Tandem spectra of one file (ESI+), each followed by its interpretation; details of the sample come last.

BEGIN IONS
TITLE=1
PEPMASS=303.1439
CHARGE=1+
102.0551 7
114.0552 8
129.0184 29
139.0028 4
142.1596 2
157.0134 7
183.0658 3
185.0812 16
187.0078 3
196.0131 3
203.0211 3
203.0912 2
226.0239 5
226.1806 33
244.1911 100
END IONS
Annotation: The ion is C14H23O7+. This scan alone may not settle the call. Some main peaks are unassigned, so the spectrum may be mixed. tR 5.7 min.

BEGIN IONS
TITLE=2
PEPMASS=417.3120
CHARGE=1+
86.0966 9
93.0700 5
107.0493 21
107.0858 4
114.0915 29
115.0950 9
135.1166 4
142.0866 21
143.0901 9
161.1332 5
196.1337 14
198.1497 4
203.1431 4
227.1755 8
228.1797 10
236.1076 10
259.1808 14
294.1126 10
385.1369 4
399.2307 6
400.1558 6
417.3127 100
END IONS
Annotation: Ion C25H41N2O3+, likely [M+H]+ of C25H40N2O3; structure open. This scan alone may not settle the call. (p = 0.81). tR 5.7 min.
Peaks: 86.0966 C5H12N+ | 93.0700 C7H9+ | 107.0493 C7H7O+ | 107.0858 C8H11+ | 114.0915 C6H12NO+ | 135.1166 C10H15+ | 142.0866 C7H12NO2+ | 161.1332 C12H17+ | 196.1337 C11H18NO2+ | 198.1497 C11H20NO2+ | 203.1431 C14H19O+ | 227.1755 C12H23N2O2+ (loss of C13H18O) | 259.1808 C16H23N2O+ (loss of C9H18O2) | 417.3127 C25H41N2O3+ precursor

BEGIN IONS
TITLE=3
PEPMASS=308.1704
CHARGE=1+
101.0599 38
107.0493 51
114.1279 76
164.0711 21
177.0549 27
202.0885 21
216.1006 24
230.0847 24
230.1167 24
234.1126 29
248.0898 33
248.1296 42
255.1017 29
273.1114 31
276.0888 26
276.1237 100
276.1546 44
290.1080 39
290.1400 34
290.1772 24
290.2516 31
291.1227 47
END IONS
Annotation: The ion is C13H26NO7+. This scan alone may not settle the call. tR 5.7 min.

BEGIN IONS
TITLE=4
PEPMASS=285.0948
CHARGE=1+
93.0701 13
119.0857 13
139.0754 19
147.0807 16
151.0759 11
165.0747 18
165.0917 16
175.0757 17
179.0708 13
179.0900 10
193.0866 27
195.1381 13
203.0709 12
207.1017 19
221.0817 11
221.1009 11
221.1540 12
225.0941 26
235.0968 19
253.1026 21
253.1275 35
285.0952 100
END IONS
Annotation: The ion is C11H18NaO7+. Another ion of the same compound would help confirm this. tR 5.8 min.

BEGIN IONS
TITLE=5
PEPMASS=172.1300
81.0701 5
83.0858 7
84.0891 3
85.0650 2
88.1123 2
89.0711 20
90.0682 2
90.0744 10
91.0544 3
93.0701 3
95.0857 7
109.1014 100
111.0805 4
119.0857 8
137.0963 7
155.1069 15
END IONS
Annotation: No formula scored well. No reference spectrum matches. tR 5.8 min.

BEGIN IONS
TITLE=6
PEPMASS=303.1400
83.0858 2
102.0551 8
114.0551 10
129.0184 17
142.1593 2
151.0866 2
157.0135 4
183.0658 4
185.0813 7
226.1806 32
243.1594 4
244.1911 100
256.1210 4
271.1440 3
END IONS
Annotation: By mass alone: 102.0551 C4H8NO2+. No formula scored well. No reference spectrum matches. tR 5.8 min.

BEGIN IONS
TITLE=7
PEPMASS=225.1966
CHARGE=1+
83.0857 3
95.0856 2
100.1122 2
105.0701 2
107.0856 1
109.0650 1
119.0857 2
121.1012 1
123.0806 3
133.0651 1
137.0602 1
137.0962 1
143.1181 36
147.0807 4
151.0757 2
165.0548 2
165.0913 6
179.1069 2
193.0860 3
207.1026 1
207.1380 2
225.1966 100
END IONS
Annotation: Ion C13H25N2O+, likely [M+H]+ of C13H24N2O; structure open. (p = 0.88). tR 5.9 min.
Peaks: 83.0857 C6H11+ (loss of C7H14N2O) | 95.0856 C7H11+ (loss of C6H14N2O) | 100.1122 C6H14N+ (loss of C7H11NO) | 105.0701 C8H9+ (loss of C5H16N2O) | 119.0857 C9H11+ (loss of C4H14N2O) | 123.0806 C8H11O+ (loss of C5H14N2) | 143.1181 C7H15N2O+ (loss of C6H10) | 225.1966 C13H25N2O+ precursor

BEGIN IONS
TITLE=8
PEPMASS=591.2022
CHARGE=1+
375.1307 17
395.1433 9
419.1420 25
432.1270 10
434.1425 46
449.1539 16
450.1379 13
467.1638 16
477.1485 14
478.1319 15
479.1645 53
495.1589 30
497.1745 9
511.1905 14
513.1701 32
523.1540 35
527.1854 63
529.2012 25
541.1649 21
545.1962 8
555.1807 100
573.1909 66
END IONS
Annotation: Mass differences fit H2O to 573.1909, 2 H2O to 555.1807, CH2O2 + H2O to 527.1854. Formula candidates: C22H36N2NaO15+ (score 0.68, explains 100%). Top candidate: [M+Na]+ of C22H36N2O15. Under C22H36N2NaO15+: fragments: 573.1909 C22H34N2NaO14+, 545.1962 C21H34N2NaO13+, 529.2012 C21H34N2NaO12+, 527.1854 C21H32N2NaO12+, 513.1701 C20H30N2NaO12+, 511.1905 C21H32N2NaO11+, 497.1745 C20H30N2NaO11+, 467.1638 C19H28N2NaO10+, 395.1433 C16H24N2NaO8+. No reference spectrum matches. tR 5.9 min.

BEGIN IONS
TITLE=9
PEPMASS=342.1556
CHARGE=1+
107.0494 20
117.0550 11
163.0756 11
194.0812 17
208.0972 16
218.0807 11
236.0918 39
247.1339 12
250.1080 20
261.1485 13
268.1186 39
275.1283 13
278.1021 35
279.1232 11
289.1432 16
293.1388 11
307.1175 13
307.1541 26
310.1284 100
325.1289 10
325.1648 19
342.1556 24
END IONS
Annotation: Ion C16H24NO7+, likely [M+H]+ of C16H23NO7; structure open. (p = 0.83). tR 6.0 min.
Peaks: 107.0494 C7H7O+ | 117.0550 C5H9O3+ | 163.0756 C10H11O2+ (loss of C6H13NO5) | 194.0812 C10H12NO3+ (loss of C6H12O4) | 208.0972 C11H14NO3+ (loss of C5H10O4) | 236.0918 C12H14NO4+ (loss of C4H10O3) | 247.1339 C15H19O3+ (loss of CH5NO4) | 250.1080 C13H16NO4+ (loss of C3H8O3) | 268.1186 C13H18NO5+ (loss of C3H6O2) | 278.1021 C14H16NO5+ (loss of C2H8O2) | 279.1232 C15H19O5+ (loss of CH5NO2) | 307.1175 C16H19O6+ (loss of H2O + NH3) | 310.1284 C15H20NO6+ (loss of CH4O) | 325.1289 C16H21O7+ (loss of NH3) | 342.1556 C16H24NO7+ precursor

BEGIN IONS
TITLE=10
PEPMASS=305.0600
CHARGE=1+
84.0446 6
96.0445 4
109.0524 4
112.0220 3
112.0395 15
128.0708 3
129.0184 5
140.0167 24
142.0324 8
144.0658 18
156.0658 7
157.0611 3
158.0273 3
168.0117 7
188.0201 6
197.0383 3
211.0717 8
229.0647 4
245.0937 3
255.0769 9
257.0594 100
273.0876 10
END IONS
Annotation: By mass alone: 144.0658 C6H10NO3+, 112.0395 C5H6NO2+, 84.0446 C4H6NO+. Formula candidates: C14H13N2O4S+ (score 0.21, explains 93%). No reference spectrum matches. tR 6.0 min.

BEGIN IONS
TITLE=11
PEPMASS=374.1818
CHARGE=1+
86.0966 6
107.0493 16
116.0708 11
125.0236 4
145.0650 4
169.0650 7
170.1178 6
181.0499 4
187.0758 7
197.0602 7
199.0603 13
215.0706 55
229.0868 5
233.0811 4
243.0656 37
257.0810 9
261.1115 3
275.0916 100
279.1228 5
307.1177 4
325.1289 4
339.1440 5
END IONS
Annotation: Ion C17H28NO8+, likely [M+NH4]+ of C17H24O8; structure open. (p = 0.82). tR 6.1 min.
Peaks: 107.0493 C7H7O+ | 145.0650 C10H9O+ | 169.0650 C12H9O+ | 170.1178 C9H16NO2+ | 187.0758 C12H11O2+ (loss of C5H17NO6) | 197.0602 C13H9O2+ (loss of C4H19NO6) | 199.0603 C9H11O5+ (loss of C8H17NO3) | 229.0868 C14H13O3+ (loss of C3H15NO5) | 243.0656 C14H11O4+ (loss of C3H17NO4) | 257.0810 C15H13O4+ (loss of C2H15NO4) | 275.0916 C15H15O5+ (loss of C2H13NO3) | 279.1228 C15H19O5+ (loss of C2H9NO3) | 307.1177 C16H19O6+ (loss of CH9NO2) | 325.1289 C16H21O7+ (loss of CH7NO) | 339.1440 C17H23O7+ (loss of H2O + NH3)

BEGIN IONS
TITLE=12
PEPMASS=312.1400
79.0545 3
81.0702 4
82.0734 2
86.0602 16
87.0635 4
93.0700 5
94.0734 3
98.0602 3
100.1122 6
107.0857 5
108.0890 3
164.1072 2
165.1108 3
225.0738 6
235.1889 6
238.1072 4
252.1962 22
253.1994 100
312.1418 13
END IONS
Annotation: By mass alone: 100.1122 C6H14N+, 86.0602 C4H8NO+. No formula scored well. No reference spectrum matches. tR 6.1 min.

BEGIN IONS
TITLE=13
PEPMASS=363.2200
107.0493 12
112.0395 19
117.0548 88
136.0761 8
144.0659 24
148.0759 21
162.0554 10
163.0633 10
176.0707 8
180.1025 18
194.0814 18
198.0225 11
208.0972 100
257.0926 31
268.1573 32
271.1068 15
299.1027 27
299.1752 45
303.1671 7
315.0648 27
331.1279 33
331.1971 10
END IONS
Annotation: By mass alone: 144.0659 C6H10NO3+, 136.0761 C8H10NO+, 117.0548 C5H9O3+, 112.0395 C5H6NO2+, 107.0493 C7H7O+. No formula scored well. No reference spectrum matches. tR 6.1 min.

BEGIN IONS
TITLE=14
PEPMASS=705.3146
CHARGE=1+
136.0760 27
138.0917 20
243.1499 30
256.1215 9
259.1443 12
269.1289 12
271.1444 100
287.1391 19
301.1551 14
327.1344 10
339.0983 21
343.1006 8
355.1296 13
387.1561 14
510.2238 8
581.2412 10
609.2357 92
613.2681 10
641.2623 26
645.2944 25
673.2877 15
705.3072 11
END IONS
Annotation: Mass differences fit CH4O to 673.2877, C2H4O2 to 645.2944. By mass alone: 138.0917 C8H12NO+, 136.0760 C8H10NO+. Commonly read as 136.0760 (tyrosine immonium), though other structures fit. No formula scored well. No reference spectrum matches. tR 6.2 min.

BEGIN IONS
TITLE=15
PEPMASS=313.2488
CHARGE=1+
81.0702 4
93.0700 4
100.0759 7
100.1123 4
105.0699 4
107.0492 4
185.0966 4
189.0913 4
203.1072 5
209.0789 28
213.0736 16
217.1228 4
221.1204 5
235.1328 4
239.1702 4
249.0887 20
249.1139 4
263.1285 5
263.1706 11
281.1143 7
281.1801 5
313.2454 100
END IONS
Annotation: By mass alone: 107.0492 C7H7O+, 105.0699 C8H9+, 100.1123 C6H14N+, 100.0759 C5H10NO+, 93.0700 C7H9+, 81.0702 C6H9+. No formula scored well. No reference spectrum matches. tR 6.2 min.

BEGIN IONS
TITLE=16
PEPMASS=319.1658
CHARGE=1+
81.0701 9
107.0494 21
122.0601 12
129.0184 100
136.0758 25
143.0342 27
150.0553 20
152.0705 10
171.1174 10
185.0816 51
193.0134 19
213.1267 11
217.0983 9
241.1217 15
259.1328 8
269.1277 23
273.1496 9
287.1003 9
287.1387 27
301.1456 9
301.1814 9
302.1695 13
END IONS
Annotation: Tentative composition C17H23N2O4+. This scan alone may not settle the call. (p = 0.79). tR 6.2 min.
Peaks: 81.0701 C6H9+ | 107.0494 C7H7O+ | 122.0601 C7H8NO+ (loss of C10H15NO3) | 129.0184 C5H5O4+ (loss of C12H18N2) | 136.0758 C8H10NO+ (loss of C9H13NO3) | 143.0342 C6H7O4+ (loss of C11H16N2) | 150.0553 C8H8NO2+ (loss of C9H15NO2) | 152.0705 C8H10NO2+ (loss of C9H13NO2) | 171.1174 C13H15+ (loss of C4H8N2O4) | 185.0816 C9H13O4+ (loss of C8H10N2) | 213.1267 C15H17O+ (loss of C2H6N2O3) | 217.0983 C12H13N2O2+ (loss of C5H10O2) | 241.1217 C16H17O2+ (loss of CH6N2O2) | 259.1328 C16H19O3+ (loss of CH4N2O) | 287.1387 C16H19N2O3+ (loss of CH4O)

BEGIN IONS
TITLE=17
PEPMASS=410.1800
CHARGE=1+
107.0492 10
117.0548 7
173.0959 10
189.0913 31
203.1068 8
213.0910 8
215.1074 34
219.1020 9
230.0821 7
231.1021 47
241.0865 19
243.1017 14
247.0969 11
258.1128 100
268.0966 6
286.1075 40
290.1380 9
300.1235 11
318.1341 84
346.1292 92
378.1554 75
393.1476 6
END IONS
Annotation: By mass alone: 117.0548 C5H9O3+, 107.0492 C7H7O+. Formula candidates: C20H28NO8+ (score 0.14, explains 89%). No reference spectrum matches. tR 6.3 min.

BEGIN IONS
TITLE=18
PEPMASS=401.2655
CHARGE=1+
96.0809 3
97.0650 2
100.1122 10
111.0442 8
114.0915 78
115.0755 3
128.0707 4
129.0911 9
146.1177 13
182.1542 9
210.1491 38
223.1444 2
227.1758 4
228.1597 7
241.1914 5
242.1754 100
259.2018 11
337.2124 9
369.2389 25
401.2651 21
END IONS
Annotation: [M+H]+ of C20H36N2O6; a weak lead is COC(=O)CCCCCNC(=O)CCCCC(=O)NCCCCCC(=O)OC or something close to it. (p = 0.52). tR 6.3 min.
Peaks: 100.1122 C6H14N+ | 111.0442 C6H7O2+ | 114.0915 C6H12NO+ | 129.0911 C7H13O2+ | 146.1177 C7H16NO2+ | 182.1542 C11H20NO+ | 210.1491 C12H20NO2+ (loss of C8H17NO4) | 228.1597 C12H22NO3+ (loss of C8H15NO3) | 241.1914 C13H25N2O2+ (loss of C7H12O4) | 242.1754 C13H24NO3+ (loss of C7H13NO3) | 259.2018 C13H27N2O3+ (loss of C7H10O3) | 337.2124 C18H29N2O4+ (loss of C2H8O2) | 369.2389 C19H33N2O5+ (loss of CH4O) | 401.2651 C20H37N2O6+ precursor

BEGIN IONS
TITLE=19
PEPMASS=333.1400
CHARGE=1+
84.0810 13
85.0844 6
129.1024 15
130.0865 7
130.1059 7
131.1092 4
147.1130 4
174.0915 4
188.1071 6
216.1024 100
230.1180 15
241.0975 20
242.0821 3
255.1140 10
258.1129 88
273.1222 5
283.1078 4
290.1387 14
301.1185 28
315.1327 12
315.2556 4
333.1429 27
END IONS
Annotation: By mass alone: 130.0865 C6H12NO2+, 129.1024 C6H13N2O+, 84.0810 C5H10N+. Formula candidates: C14H26N2O3PS+ (score 0.10, explains 58%). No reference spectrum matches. tR 6.3 min.

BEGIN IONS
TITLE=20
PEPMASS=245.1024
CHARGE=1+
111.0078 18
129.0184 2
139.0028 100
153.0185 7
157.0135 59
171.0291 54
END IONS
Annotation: Ion C11H17O6+, likely [M+H]+ of C11H16O6; structure open. (p = 0.84). tR 6.4 min.
Peaks: 111.0078 C5H3O3+ (loss of C6H14O3) | 157.0135 C6H5O5+ (loss of C5H12O) | 171.0291 C7H7O5+ (loss of C4H10O)

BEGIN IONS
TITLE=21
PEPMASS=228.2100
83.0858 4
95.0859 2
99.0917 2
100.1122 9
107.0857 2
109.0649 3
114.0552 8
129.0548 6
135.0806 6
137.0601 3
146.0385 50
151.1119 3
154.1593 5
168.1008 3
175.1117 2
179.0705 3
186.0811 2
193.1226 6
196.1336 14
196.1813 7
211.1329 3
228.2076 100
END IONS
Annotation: No formula scored well. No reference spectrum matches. tR 6.4 min.

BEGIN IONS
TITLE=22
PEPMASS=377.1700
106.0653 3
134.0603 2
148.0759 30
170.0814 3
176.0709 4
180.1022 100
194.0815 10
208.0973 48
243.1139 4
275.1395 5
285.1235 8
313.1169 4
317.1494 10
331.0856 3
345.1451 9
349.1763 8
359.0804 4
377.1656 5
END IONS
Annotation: Formula candidates: C19H25N2O6+ (score 0.08, explains 88%). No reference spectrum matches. tR 6.4 min.

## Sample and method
Source given for the study: environmental samples
Acquired on: Q Exactive
Material: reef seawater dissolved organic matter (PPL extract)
Setting: coral reef, Moorea
Extract: solid-phase extraction (PPL)
Data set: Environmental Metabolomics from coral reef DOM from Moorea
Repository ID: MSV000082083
